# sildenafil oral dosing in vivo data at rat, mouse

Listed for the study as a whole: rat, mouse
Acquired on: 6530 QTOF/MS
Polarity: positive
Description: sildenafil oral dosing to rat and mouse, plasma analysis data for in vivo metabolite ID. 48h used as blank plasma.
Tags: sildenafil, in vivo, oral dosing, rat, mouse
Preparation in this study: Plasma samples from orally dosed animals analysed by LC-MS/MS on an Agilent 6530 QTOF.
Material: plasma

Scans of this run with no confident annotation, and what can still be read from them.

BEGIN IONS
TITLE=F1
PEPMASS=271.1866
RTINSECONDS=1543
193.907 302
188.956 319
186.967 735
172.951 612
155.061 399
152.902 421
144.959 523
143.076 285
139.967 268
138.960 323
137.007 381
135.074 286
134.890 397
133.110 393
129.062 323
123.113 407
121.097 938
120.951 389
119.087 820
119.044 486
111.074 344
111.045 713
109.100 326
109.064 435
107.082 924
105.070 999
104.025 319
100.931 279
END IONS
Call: By mass alone: 121.097 C4H13N2O2+. Formula: undetermined. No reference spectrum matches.

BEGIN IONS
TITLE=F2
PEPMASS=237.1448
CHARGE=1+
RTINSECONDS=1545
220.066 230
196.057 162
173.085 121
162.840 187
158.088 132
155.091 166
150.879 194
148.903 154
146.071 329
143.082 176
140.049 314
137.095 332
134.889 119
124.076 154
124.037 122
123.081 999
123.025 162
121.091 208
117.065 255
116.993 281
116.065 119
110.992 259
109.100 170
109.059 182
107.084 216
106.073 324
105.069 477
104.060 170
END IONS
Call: Formula: undetermined. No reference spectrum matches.

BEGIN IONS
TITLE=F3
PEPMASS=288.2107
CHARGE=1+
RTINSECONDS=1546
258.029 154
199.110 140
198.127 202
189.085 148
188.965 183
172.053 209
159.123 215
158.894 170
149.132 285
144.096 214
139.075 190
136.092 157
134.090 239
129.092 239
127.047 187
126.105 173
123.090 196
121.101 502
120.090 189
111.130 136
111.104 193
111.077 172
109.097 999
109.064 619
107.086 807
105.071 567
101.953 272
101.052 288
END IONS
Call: Formula: undetermined. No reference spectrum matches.

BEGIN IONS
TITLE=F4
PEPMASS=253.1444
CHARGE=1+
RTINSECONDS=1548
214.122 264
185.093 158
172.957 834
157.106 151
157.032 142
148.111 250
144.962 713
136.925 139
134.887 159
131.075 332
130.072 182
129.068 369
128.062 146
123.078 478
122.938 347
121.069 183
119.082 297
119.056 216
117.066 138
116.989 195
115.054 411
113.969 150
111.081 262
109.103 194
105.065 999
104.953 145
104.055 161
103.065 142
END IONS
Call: By mass alone: 117.066 C4H9N2O2+, 111.081 C7H11O+. Formula: undetermined. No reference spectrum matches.

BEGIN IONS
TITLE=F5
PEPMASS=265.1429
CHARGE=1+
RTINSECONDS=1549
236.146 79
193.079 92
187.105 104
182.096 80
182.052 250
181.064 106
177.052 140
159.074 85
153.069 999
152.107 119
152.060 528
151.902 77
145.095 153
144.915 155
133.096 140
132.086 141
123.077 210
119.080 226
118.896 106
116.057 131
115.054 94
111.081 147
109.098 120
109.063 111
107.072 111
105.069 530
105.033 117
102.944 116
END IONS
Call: C15H21O4+; most likely C15H20O4 as [M+H]+. No structure assigned. Some main peaks are unassigned, so the spectrum may be mixed.

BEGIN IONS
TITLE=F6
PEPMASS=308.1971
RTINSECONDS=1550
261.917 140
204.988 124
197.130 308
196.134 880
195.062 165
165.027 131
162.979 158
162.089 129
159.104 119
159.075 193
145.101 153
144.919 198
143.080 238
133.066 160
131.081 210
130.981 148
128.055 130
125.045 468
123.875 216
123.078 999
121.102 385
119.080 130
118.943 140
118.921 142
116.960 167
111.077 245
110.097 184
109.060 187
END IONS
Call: By mass alone: 145.101 C11H13+, 121.102 C9H13+, 110.097 C7H12N+. Formula: undetermined. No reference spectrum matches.

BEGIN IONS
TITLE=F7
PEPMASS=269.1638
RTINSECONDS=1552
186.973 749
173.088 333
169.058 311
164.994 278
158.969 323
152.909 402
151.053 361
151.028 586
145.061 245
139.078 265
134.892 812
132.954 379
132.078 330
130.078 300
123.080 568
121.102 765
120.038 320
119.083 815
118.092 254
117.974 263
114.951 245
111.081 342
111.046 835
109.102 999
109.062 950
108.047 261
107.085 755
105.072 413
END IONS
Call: By mass alone: 121.102 C9H13+, 111.081 C7H11O+, 109.102 C8H13+. Formula: undetermined. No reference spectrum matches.

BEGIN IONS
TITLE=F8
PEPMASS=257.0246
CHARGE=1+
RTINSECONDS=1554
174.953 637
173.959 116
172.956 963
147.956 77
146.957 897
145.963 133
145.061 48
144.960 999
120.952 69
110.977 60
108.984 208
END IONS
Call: Reads as inorganic or metal-containing ion.
